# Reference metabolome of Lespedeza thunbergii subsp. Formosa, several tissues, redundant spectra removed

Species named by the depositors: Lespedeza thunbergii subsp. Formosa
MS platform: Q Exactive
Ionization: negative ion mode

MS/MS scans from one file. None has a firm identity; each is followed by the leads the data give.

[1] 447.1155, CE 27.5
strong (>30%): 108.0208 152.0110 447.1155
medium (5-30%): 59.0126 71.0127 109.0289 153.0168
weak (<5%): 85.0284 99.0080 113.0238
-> By mass alone: 108.0208 C4H2N3O-. Candidate ion formulas, none certain: C19H19N4O9- (91% of fragment height). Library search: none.

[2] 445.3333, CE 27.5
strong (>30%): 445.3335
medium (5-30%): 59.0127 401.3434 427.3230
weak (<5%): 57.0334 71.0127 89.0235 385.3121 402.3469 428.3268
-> Precursor loses H2O to 427.3230, CO2 to 401.3434. Candidate ion formulas, none certain: C28H45O4- (45% of fragment height). Top candidate: [M-H]- of C28H46O4. Under C28H45O4-: fragment formulas: 427.3230 C28H43O3-, 401.3434 C27H45O2-, 385.3121 C26H41O2-. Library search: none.

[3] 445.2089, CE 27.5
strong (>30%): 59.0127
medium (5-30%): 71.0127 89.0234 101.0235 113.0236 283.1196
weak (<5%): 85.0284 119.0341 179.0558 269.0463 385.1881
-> Best ion formula, uncertain: C21H33O10-. The call may need more than this one scan.

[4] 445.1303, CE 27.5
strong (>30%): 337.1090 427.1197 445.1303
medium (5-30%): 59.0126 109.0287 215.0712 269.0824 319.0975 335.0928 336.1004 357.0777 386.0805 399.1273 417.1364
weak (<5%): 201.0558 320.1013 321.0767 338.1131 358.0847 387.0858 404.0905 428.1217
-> Precursor loses H2O to 427.1197, CO to 417.1364. No formula scored well. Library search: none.

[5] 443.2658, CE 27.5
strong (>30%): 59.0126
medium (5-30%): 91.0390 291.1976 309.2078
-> Candidate ion formulas, none certain: C24H35N4O4- (84% of fragment height). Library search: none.

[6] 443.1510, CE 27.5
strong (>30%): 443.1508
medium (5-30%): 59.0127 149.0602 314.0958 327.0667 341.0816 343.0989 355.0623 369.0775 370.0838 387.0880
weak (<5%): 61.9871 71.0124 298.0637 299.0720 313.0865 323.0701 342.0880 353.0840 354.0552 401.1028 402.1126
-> Best ion formula, uncertain: C20H23N6O4S-. (p = 0.56).
Annotated peaks: 149.0602 C9H9O2- | 299.0720 C13H11N6OS- loss of C7H12O3 | 314.0958 C14H14N6OS-• | 323.0701 C12H13N5O4S-• | 327.0667 C14H11N6O2S- loss of C6H12O2 | 343.0989 C15H15N6O2S- loss of C5H8O2 | 353.0840 C16H13N6O2S- loss of C4H10O2 | 354.0552 C17H12N3O4S- loss of C3H11N3 | 355.0623 C15H11N6O3S- loss of C5H12O | 369.0775 C16H13N6O3S- loss of C4H10O | 387.0880 C16H15N6O4S- loss of C4H8 | 401.1028 C17H17N6O4S- loss of C3H6 | 402.1126 C17H18N6O4S-• | 443.1508 precursor

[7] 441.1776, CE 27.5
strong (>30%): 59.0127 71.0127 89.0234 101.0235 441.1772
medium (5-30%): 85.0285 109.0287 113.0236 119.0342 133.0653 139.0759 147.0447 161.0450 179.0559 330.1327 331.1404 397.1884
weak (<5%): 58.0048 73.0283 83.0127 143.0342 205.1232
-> Candidate ion formulas, none certain: C22H25N4O6- (94% of fragment height). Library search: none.

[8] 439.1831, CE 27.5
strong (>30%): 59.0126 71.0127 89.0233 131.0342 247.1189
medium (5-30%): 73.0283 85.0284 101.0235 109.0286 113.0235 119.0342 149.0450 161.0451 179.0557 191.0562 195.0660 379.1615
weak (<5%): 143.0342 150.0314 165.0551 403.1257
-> Precursor loses C2H4O2 to 379.1615. Candidate ion formulas, none certain: C19H27N4O8- (95% of fragment height). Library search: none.

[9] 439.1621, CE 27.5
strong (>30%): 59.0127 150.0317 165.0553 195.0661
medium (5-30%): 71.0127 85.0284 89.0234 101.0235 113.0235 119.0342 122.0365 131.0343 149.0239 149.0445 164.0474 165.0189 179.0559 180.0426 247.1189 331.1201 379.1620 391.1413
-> Tentatively COc1cc(C(O)C(CO)Oc2c(OC)cc(C(O)C(O)CO)cc2OC)ccc1O (C21H28O10, [M-H]-). (p = 0.58).
Structure candidates for C21H28O10 [M-H]-, most likely first: COc1cc(C(O)C(CO)Oc2c(OC)cc(C(O)C(O)CO)cc2OC)ccc1O: 0.58 | none of these: 0.42
Annotated peaks: 119.0342 C4H7O4- | 131.0343 C5H7O4- | 149.0239 C8H5O3- | 150.0317 C8H6O3-• | 165.0189 C8H5O4- | 165.0553 C9H9O3- | 179.0559 C6H11O6- | 180.0426 C9H8O4-• | 195.0661 C10H11O4- | 247.1189 C11H19O6- loss of C10H8O4 | 331.1201 C18H19O6- loss of C3H8O4 | 391.1413 C20H23O8- loss of CH4O2

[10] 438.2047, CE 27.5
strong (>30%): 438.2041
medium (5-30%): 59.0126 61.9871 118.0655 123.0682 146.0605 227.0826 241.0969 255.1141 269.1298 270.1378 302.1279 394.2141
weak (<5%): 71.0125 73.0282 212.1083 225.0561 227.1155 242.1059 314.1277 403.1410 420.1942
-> Best ion formula, uncertain: C24H28N3O5-. (p = 0.63).
Annotated peaks: 118.0655 C8H8N- | 123.0682 C7H9NO-• | 146.0605 C9H8NO- | 212.1083 C14H14NO- | 225.0561 C14H9O3- | 227.0826 C13H11N2O2- | 241.0969 C11H15NO5-• | 242.1059 C14H14N2O2-• | 255.1141 C15H15N2O2- loss of C9H13NO3 | 269.1298 C16H17N2O2- loss of C8H11NO3 | 270.1378 C16H18N2O2-• | 302.1279 C16H18N2O4-• | 314.1277 C17H18N2O4-• | 394.2141 C23H28N3O3- loss of CO2 | 420.1942 C24H26N3O4- loss of H2O | 438.2041 precursor

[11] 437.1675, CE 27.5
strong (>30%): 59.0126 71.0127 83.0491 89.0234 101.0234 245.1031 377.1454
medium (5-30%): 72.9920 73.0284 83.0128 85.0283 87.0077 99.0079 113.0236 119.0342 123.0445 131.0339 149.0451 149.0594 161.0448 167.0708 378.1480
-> Best ion formula, uncertain: C19H25N4O8-. (p = 0.53).
Annotated peaks: 123.0445 C7H7O2- | 149.0451 C5H9O5- | 149.0594 C7H7N3O-• | 167.0708 C9H11O3- | 245.1031 C11H17O6- loss of C8H8N4O2

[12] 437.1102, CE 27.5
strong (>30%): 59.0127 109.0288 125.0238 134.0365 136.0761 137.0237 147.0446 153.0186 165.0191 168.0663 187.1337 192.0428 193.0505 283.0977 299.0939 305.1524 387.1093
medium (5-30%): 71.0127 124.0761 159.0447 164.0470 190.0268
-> Candidate ion formulas, none certain: C21H17N4O7- (87% of fragment height). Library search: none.

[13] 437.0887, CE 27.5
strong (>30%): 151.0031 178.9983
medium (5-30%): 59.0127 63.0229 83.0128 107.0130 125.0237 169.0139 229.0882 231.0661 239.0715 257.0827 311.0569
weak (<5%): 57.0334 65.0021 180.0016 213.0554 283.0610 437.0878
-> No formula scored well. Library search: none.

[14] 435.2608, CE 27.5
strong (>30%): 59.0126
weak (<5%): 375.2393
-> Candidate ion formulas, none certain: C22H35N4O5- (87% of fragment height). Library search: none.

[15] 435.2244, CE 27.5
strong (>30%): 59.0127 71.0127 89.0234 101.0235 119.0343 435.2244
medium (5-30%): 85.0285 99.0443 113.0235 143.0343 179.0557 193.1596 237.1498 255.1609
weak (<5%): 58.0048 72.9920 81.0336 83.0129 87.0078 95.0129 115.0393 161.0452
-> Candidate ion formulas, none certain: C21H31N4O6- (97% of fragment height). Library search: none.

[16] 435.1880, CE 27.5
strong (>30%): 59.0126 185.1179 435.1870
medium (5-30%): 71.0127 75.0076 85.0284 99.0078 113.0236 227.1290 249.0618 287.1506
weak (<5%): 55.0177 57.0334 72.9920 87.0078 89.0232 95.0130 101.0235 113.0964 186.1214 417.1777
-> Candidate ion formulas, none certain: C20H27N4O7- (88% of fragment height). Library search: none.

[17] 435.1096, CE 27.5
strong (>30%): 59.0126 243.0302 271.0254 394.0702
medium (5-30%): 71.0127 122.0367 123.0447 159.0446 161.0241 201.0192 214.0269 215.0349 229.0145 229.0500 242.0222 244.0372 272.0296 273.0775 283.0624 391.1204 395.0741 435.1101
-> Best ion formula, uncertain: C24H19O8-. (p = 0.69).
Annotated peaks: 122.0367 C7H6O2-• | 123.0447 C7H7O2- | 159.0446 C10H7O2- | 161.0241 C9H5O3- | 215.0349 C12H7O4- | 229.0500 C13H9O4- | 243.0302 C13H7O5- loss of C11H12O3 | 244.0372 C13H8O5-• | 273.0775 C15H13O5- loss of C9H6O3 | 283.0624 C16H11O5- loss of C8H8O3 | 391.1204 C23H19O6- loss of CO2 | 394.0702 C21H14O8-• | 435.1101 precursor

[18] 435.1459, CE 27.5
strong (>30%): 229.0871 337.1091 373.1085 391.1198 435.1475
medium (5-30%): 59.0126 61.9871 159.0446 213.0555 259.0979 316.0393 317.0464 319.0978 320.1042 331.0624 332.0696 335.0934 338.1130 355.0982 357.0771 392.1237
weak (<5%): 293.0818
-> No formula scored well. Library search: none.

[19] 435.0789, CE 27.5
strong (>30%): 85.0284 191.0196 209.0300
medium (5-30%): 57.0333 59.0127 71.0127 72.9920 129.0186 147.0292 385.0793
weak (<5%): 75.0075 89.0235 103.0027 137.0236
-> Candidate ion formulas, none certain: C17H15N4O10- (93% of fragment height). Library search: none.

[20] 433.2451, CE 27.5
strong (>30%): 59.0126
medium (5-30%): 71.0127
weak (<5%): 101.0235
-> Candidate ion formulas, none certain: C22H33N4O5- (92% of fragment height). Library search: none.

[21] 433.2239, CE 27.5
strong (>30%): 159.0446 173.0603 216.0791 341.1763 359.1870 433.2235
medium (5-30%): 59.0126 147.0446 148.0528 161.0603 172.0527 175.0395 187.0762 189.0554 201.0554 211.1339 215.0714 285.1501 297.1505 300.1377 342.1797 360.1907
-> No formula scored well. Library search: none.

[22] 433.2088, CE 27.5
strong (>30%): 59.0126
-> Composition C20H33O10-; not identified further.
